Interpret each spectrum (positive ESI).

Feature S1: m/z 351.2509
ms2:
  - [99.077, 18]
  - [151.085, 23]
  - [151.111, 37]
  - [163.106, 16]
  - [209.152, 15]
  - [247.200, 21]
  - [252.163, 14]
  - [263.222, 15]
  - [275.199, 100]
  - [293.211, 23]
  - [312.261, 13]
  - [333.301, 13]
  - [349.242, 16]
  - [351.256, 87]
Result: Low-mass fragments fit 163.106 C6H15N2O3+. Tentative formulas, best first: C16H35N2O6+ (64% of fragment height). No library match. Retention 7.0 min.

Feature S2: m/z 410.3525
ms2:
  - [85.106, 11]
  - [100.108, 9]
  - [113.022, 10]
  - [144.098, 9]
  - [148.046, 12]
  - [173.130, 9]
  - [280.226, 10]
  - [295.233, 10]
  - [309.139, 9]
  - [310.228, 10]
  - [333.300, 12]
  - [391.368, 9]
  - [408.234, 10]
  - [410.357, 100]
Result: No confident formula. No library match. Retention 7.9 min.

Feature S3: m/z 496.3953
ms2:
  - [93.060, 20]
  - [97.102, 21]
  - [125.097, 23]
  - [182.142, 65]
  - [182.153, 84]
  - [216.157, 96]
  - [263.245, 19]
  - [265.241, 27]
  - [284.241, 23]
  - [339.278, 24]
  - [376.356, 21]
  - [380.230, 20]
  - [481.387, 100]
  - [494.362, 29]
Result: Low-mass fragments fit 97.102 C7H13+. No confident formula. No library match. Retention 7.9 min.

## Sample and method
Sample origin: Homo sapiens
Acquired on: maXis
Preparation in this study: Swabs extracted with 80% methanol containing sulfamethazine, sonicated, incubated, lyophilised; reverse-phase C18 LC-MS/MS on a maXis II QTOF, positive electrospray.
This injection: method: reverse phase C18, positive ESI, maXis II; extract: 80% methanol; treatment: decomposition of donor body outdoors; clinical group: deceased; material: skin swab
Title: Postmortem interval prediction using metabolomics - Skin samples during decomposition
